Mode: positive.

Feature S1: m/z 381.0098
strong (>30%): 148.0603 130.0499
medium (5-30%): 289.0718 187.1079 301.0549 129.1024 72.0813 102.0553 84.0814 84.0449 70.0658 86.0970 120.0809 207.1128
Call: Losses from the precursor: SO3 to 301.0549. By mass alone: 130.0499 C5H8NO3+, 129.1024 C6H13N2O+, 120.0809 C8H10N+, 102.0553 C4H8NO2+, 86.0970 C5H12N+, 84.0814 C5H10N+, 84.0449 C4H6NO+, 72.0813 C4H10N+, 70.0658 C4H8N+. Retention time: 1.1 min.

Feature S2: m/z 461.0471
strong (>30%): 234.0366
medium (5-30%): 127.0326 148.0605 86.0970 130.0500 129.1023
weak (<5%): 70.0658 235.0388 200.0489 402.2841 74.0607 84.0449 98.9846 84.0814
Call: By mass alone: 130.0500 C5H8NO3+, 129.1023 C6H13N2O+, 86.0970 C5H12N+. Retention time: 1.1 min.

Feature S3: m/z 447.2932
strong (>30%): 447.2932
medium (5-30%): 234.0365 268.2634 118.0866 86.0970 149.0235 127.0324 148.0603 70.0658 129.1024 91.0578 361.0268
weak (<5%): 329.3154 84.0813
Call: By mass alone: 149.0235 C8H5O3+, 129.1024 C6H13N2O+, 118.0866 C5H12NO2+, 86.0970 C5H12N+, 84.0813 C5H10N+, 70.0658 C4H8N+. Retention time: 1.1 min.

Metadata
Organism or sample type: Bathymodiolus gladius
Instrument: Q Exactive
Preparation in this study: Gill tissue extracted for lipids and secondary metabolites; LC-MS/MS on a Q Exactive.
Material: gill tissue
Dataset: Bathymodiolus comp
MassIVE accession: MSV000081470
